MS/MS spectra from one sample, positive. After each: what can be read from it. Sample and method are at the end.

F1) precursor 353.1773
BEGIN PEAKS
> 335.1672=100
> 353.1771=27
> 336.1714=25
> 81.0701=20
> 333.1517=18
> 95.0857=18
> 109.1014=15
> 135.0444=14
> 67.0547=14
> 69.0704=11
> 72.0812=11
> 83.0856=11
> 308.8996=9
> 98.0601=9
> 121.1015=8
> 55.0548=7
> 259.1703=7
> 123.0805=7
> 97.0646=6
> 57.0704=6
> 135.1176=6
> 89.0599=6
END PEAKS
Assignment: Precursor loses H2O to 335.1672. By mass alone: 123.0805 C8H11O+, 121.1015 C9H13+, 109.1014 C8H13+, 98.0601 C5H8NO+, 97.0646 C6H9O+, 95.0857 C7H11+, 89.0599 C4H9O2+, 83.0856 C6H11+, 81.0701 C6H9+, 72.0812 C4H10N+, 69.0704 C5H9+, 67.0547 C5H7+, 57.0704 C4H9+, 55.0548 C4H7+. RT 5.6 min.

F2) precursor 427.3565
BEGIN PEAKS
> 149.0964=100 C10H13O+
> 189.1278=42 C13H17O+
> 165.0913=11 C10H13O2+
> 150.0997=11
> 175.1121=8 C12H15O+
> 95.0856=5 C7H11+
> 81.0702=5 C6H9+
> 190.1314=5
> 343.2224=4
> 123.1170=4 C9H15+
> 151.0756=4
> 427.3557=4 C29H47O2+ precursor
> 109.1013=4
> 203.1436=4
> 69.0702=4
> 166.0535=3
> 83.0857=3
> 166.0948=3
> 121.1015=3
> 91.8903=3
> 137.1329=3
> 149.1327=2
END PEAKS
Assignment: C29H47O2+; most likely C29H46O2 as [M+H]+. No structure assigned. Class: Prenol lipids. Confidence 0.83. RT 5.6 min.
Chance of each structure for C29H46O2 [M+H]+: CC(C)=CCCC(C)=CCCC(C)CCCC1(C)CCc2c(C)c(O)c(C)c(C)c2O1: 0.14; CC(=CCCC1(C)CCc2c(C)cc(C)c(C)c2O1)CCC=C(C)CCCC(C)CO (in silico): 0.09; not listed: 0.77

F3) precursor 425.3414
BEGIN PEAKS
> 165.0912=100 C10H13O2+
> 81.0701=17 C6H9+
> 95.0856=16 C7H11+
> 69.0702=15 C5H9+
> 109.1014=12 C8H13+
> 166.0945=11
> 149.0963=11 C10H13O+
> 205.1226=10 C13H17O2+
> 123.1170=8 C9H15+
> 137.1328=7 C10H17+
> 83.0857=5 C6H11+
> 191.1069=5 C12H15O2+
> 111.1170=4
> 203.1070=4
> 177.0913=4
> 425.3411=3 C29H45O2+ precursor
> 97.1012=3
> 67.0546=3
> 231.1380=3
> 55.0547=3
> 217.1225=3
> 189.0913=2
END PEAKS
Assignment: [M+H]+ of C29H44O2; a weak lead is alpha-Tocotrienol, CC(C)=CCCC(C)=CCCC(C)=CCCC1(C)CCc2c(C)c(O)c(C)c(C)c2O1 or something close to it. Class: Prenol lipids. Confidence 0.52. RT 5.5 min.
Chance of each structure for C29H44O2 [M+H]+: alpha-Tocotrienol, CC(C)=CCCC(C)=CCCC(C)=CCCC1(C)CCc2c(C)c(O)c(C)c(C)c2O1: 0.39; C=CC(=C(C)CCC=C(C)CCCC(C)C)C1(C)CCc2c(C)c(O)c(C)c(C)c2O1: 0.03; not listed: 0.58

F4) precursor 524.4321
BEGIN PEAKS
> 165.0913=100 C10H13O2+
> 425.3418=22 C29H45O2+ (C2H13NO3 lost)
> 81.0700=17 C6H9+
> 95.0857=14 C7H11+
> 205.1226=13 C13H17O2+
> 149.0965=13 C10H13O+
> 166.0945=11
> 123.1170=11 C9H15+
> 163.0756=9 C10H11O2+
> 426.3471=9
> 69.0702=9 C5H9+
> 109.1014=8 C8H13+
> 177.0916=8 C11H13O2+
> 97.1014=7 C7H13+
> 104.1070=6
> 203.1070=6 C13H15O2+
> 231.1380=5 C15H19O2+
> 121.1014=5 C9H13+
> 83.0857=5 C6H11+
> 217.1223=5 C14H17O2+
> 443.3520=5 C29H47O3+ (C2H11NO2 lost)
> 184.0742=4
END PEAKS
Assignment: C31H58NO5+; most likely C31H54O5 as [M+NH4]+. No structure assigned. Confidence 0.79. RT 5.6 min.

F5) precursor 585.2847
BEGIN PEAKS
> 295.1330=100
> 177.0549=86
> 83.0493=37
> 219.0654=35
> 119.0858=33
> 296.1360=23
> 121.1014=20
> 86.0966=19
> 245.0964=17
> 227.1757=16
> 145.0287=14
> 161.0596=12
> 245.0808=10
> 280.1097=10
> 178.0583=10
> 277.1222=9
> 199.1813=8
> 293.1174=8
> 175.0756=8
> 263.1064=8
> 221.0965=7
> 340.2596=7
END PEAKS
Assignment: By mass alone: 121.1014 C9H13+, 119.0858 C9H11+, 86.0966 C5H12N+, 83.0493 C5H7O+. Commonly read as 86.0966 (leucine or isoleucine immonium), though other structures fit. RT 5.5 min.

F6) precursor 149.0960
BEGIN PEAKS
> 149.0963=100 C10H13O+ precursor
> 128.0195=16
> 105.0337=15 C7H5O+ (C3H8 lost)
> 121.1014=14 C9H13+ (CO lost)
> 93.0700=10 C7H9+ (C3H4O lost)
> 100.0245=6
> 105.0700=4 C8H9+ (C2H4O lost)
> 123.0806=3 C8H11O+ (C2H2 lost)
> 110.0088=3
> 79.0544=3 C6H7+ (C4H6O lost)
> 86.9928=2
> 91.0542=2 C7H7+ (C3H6O lost)
> 105.0033=2
> 82.0140=2
> 104.0529=2
> 89.0598=2
> 106.0369=2
> 105.9629=2
> 91.8905=2
> 146.0300=1
> 133.0321=1
> 56.0500=1
END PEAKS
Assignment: Composition C10H13O+; not identified further. Confidence 0.91. RT 5.7 min.
Chance of each structure: Mesitaldehyde, Cc1cc(C)c(C=O)c(C)c1 as [M+H]+: 0.14; durohydroquinone, Cc1c(C)c(O)c(C)c(C)c1O as [M+H-H2O]+: 0.04; 2,4,5-trimethylbenzaldehyde, Cc1cc(C)c(C=O)cc1C as [M+H]+: 0.04; not listed: 0.78

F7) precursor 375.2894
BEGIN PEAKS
> 149.0963=100 C10H13O+
> 150.0998=12
> 335.1898=10
> 81.0701=9 C6H9+
> 335.1678=6
> 121.1012=5 C9H13+
> 83.0858=5 C6H11+
> 69.0702=5 C5H9+
> 123.1173=4 C9H15+
> 147.0808=4 C10H11O+
> 165.0912=4 C10H13O2+
> 353.1994=4
> 341.2064=4
> 135.1171=4 C10H15+
> 109.1013=4 C8H13+
> 91.8918=4
> 109.0652=4 C7H9O+
> 303.7589=4
> 123.0807=4
> 107.0857=4
> 362.3641=4
> 95.0858=3
END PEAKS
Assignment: C24H39O3+; most likely C24H38O3 as [M+H]+. No structure assigned. Confidence 0.77. RT 5.8 min.
Chance of each structure for C24H38O3 [M+H]+: CCC=CCC=CCC=CCC=CCC=CCCCCOC(CC)C(=O)O: 0.25; not listed: 0.75

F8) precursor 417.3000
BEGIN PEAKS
> 149.0963=100 C10H13O+
> 165.0910=23 C10H13O2+
> 377.1696=11
> 150.0996=11
> 267.0652=5
> 119.0858=5 C9H11+
> 81.0701=4 C6H9+
> 95.0856=4 C7H11+
> 109.1014=4
> 71.0858=3
> 69.0702=3
> 114.0662=3
> 331.1635=2
> 227.0701=2
> 191.1071=2
> 91.8922=2
> 143.0711=2
END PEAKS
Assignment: C26H41O4+; most likely C26H40O4 as [M+H]+. No structure assigned. Confidence 0.72. RT 5.6 min.

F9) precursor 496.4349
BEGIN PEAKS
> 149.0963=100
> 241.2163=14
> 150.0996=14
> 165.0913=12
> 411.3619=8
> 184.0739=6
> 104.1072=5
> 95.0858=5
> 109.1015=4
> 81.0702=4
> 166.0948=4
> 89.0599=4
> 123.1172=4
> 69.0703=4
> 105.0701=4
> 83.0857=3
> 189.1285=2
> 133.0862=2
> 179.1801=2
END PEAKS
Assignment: By mass alone: 165.0913 C10H13O2+, 149.0963 C10H13O+, 104.1072 C5H14NO+. Tentative formulas, best first: C30H58NO4+ 0.23. RT 5.7 min.

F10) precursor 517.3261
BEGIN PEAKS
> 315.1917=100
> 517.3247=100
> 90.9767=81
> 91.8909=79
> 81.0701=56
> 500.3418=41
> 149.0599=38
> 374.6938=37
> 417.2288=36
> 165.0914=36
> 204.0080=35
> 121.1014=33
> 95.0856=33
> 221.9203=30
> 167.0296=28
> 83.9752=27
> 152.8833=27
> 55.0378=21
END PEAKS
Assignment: By mass alone: 165.0914 C10H13O2+, 121.1014 C9H13+, 95.0856 C7H11+, 81.0701 C6H9+. RT 5.5 min.

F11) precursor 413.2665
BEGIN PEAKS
> 413.2665=100 C24H38NaO4+ precursor
> 119.0857=31 C9H11+
> 149.0964=9 C10H13O+
> 135.0807=7 C9H11O+
> 95.0856=6 C7H11+
> 81.0701=5 C6H9+
> 67.0546=5 C5H7+
> 109.1014=5 C8H13+
> 165.0910=5 C10H13O2+
> 93.0701=3 C7H9+
> 271.2055=3 C19H27O+ (C5H11NaO3 lost)
> 69.0703=3 C5H9+
> 91.8905=3
> 107.0856=3 C8H11+
> 121.1013=3 C9H13+
> 190.1313=2
> 87.0440=2 C4H7O2+
> 292.2089=2
> 268.2753=2
> 93.1267=2
> 216.0341=2
> 400.4819=2
END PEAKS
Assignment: Ion formula probably C24H38NaO4+. Confidence 0.79. RT 5.6 min.

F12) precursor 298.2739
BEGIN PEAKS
> 267.1745=100
> 81.0701=44 C6H9+
> 225.1277=39
> 83.0857=38 C6H11+
> 229.1227=37
> 95.0856=36 C7H11+
> 197.0966=35
> 69.0702=34 C5H9+
> 97.1013=34 C7H13+
> 71.0858=30 C5H11+
> 57.0704=27 C4H9+
> 245.2267=20 C18H29+ (2 H2O + NH3 lost)
> 109.1012=20 C8H13+ (C10H23NO2 lost)
> 123.1170=19 C9H15+ (C9H21NO2 lost)
> 141.1275=19 C9H17O+ (C9H19NO lost)
> 55.0548=15 C4H7+
> 111.1171=15 C8H15+ (C10H21NO2 lost)
> 263.2375=14 C18H31O+ (H2O + NH3 lost)
> 121.1017=13 C9H13+ (C9H23NO2 lost)
> 107.0858=13 C8H11+ (C10H25NO2 lost)
> 147.1171=13 C11H15+ (C7H21NO2 lost)
> 79.0546=12 C6H7+
END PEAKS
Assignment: C18H36NO2+; most likely C18H32O2 as [M+NH4]+. No structure assigned. Confidence 0.84. RT 5.6 min.

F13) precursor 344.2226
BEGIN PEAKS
> 163.0755=100 C10H11O2+ (C11H19NO lost)
> 105.0337=76 C7H5O+
> 164.0789=40
> 135.0444=29 C8H7O2+
> 86.0966=27 C5H12N+
> 344.2225=22 C21H30NO3+ precursor
> 106.0370=18
> 299.2006=13 C20H27O2+ (CH3NO lost)
> 97.1013=7 C7H13+
> 257.1537=7 C17H21O2+ (C4H9NO lost)
> 90.9766=7
> 88.0758=6 C4H10NO+
> 303.1590=6
> 84.0809=5 C5H10N+
> 112.0759=5 C6H10NO+
> 279.2320=5
> 222.1855=4
> 245.1538=4
> 69.0702=3
> 233.1541=3
> 205.1224=3
> 98.0965=3
END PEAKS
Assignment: [M+H]+ of C21H29NO3; best candidate, uncertain: Piperolein B, O=C(CCCCCCC=Cc1ccc2c(c1)OCO2)N1CCCCC1. Class: Benzodioxoles. This scan alone may not settle the call. Confidence 0.51. RT 5.7 min.
Chance of each structure for C21H29NO3 [M+H]+: Piperolein B, O=C(CCCCCCC=Cc1ccc2c(c1)OCO2)N1CCCCC1: 0.51; not listed: 0.49

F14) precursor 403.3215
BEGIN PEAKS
> 149.0963=100 C10H13O+
> 123.0444=29 C7H7O2+
> 165.0910=24 C10H13O2+
> 81.0701=19 C6H9+
> 95.0855=16 C7H11+
> 121.1014=14 C9H13+
> 253.2164=12 C16H29O2+ (C10H14O lost)
> 351.2894=11 C22H39O3+ (C4H4 lost)
> 150.1000=10
> 179.1073=10 C11H15O2+
> 83.0857=9 C6H11+
> 362.9157=9
> 109.1015=9 C8H13+
> 85.0648=9 C5H9O+
> 69.0702=8 C5H9+
> 123.1173=8 C9H15+
> 385.2384=8
> 281.2479=7 C18H33O2+ (C8H10O lost)
> 147.1171=7 C11H15+
> 133.1018=7 C10H13+
> 193.1230=7 C12H17O2+
> 175.1118=6 C12H15O+
END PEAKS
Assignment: Ion formula probably C26H43O3+. Confidence 0.59. RT 5.8 min.

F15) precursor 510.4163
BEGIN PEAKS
> 165.0912=100 C10H13O2+
> 149.0963=28 C10H13O+
> 81.0703=17 C6H9+
> 95.0858=16 C7H11+
> 166.0948=16
> 69.0704=13 C5H9+
> 109.1016=13 C8H13+
> 425.3430=13 C29H45O2+ (CH11NO3 lost)
> 137.1331=12 C10H17+
> 83.0859=10 C6H11+
> 177.0916=8 C11H13O2+
> 189.1285=8 C13H17O+
> 123.1173=8 C9H15+
> 151.0758=7 C9H11O2+
> 97.1013=7 C7H13+
> 231.1378=7 C15H19O2+
> 443.3552=6
> 426.3438=6
> 191.1074=6 C12H15O2+
> 182.1139=5
> 121.1015=5 C9H13+
> 203.1433=5 C14H19O+
END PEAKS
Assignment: Ion formula probably C30H56NO5+. Confidence 0.57. RT 5.5 min.

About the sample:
Sample origin: Homo sapiens
Instrument: Q Exactive
Study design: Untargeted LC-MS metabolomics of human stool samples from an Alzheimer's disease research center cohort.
Sample: material: stool
Title: U19 Stanford ADRC Samples
Tags: metabolomics, stool samples
Accession: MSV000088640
